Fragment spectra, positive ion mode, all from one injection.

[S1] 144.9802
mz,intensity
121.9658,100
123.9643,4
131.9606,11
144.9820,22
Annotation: Likely inorganic or metal-containing ion. Eluted at 578 s.

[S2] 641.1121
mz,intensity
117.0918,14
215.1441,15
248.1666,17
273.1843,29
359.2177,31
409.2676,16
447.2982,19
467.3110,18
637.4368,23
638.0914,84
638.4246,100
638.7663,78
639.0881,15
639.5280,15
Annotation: Best ion formula, uncertain: C30H25O16+. This scan alone may not settle the call. Much of the strong signal is not assigned to this ion. Eluted at 584 s.

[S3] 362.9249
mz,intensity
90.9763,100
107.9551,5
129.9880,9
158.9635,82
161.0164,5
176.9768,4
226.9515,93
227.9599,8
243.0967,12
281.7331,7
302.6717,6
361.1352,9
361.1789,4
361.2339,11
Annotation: Likely inorganic or metal-containing ion. Eluted at 585 s.

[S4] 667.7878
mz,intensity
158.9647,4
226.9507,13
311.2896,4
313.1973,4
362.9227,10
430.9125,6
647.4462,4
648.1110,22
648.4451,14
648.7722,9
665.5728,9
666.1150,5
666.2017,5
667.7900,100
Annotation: Likely inorganic or metal-containing ion. This scan alone may not settle the call. Eluted at 591 s.

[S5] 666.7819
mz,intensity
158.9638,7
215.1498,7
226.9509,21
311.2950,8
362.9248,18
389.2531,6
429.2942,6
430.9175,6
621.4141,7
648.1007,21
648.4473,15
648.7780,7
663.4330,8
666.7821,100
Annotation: Likely inorganic or metal-containing ion. This scan alone may not settle the call. Eluted at 592 s.

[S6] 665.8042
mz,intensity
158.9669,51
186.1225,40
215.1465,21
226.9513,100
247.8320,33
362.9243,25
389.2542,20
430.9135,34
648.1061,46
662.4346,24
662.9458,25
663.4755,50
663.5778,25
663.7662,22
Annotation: Likely inorganic or metal-containing ion. This scan alone may not settle the call. Eluted at 593 s.

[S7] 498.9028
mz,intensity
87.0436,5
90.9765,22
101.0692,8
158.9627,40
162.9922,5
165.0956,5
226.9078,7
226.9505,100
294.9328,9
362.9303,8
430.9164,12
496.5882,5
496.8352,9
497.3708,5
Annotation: Likely inorganic or metal-containing ion. Eluted at 594 s.

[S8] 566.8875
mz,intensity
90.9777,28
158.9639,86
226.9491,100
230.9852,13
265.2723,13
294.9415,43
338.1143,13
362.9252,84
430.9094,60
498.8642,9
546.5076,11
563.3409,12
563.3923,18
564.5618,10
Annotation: Likely inorganic or metal-containing ion. Eluted at 594 s.

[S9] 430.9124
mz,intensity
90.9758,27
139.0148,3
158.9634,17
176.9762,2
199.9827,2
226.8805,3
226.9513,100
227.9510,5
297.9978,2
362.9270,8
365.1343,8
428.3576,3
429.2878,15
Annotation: Likely inorganic or metal-containing ion. Eluted at 595 s.

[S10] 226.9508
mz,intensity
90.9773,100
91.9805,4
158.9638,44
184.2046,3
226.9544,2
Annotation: Likely inorganic or metal-containing ion. Eluted at 595 s.

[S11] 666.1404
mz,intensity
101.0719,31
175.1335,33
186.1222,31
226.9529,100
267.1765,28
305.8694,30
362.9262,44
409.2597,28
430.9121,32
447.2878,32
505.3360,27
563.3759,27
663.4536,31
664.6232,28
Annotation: Likely inorganic or metal-containing ion. This scan alone may not settle the call. Eluted at 596 s.

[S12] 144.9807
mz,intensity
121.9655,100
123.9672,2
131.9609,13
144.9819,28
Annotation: Likely inorganic or metal-containing ion. Eluted at 598 s.

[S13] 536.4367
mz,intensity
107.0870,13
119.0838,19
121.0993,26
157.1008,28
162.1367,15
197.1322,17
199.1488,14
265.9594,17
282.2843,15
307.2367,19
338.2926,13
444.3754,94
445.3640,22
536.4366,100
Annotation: Low-mass fragments fit 157.1008 C12H13+. Eluted at 599 s.

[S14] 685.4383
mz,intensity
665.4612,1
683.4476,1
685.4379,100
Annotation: The ion is C42H63NaO4P+. This ion alone may not settle the call. Eluted at 613 s.

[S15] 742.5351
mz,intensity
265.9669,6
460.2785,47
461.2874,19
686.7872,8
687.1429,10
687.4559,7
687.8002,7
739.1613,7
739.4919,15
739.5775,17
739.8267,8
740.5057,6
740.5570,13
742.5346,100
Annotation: Best ion formula, uncertain: C39H78NNaO8P+. Eluted at 622 s.

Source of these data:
Species: Homo sapiens
Instrument: maXis
Sample metadata: material: feces
Dataset: Danone fermentation study
